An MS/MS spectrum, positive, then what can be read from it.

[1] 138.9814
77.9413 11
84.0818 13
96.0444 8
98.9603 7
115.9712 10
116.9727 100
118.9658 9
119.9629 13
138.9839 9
Likely inorganic or metal-containing ion. Estimated probability 0.80. RT = 534 s

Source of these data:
Sample origin: Mus musculus
MS platform: maXis
Health: uninfected control
Material: heart tissue
Dataset: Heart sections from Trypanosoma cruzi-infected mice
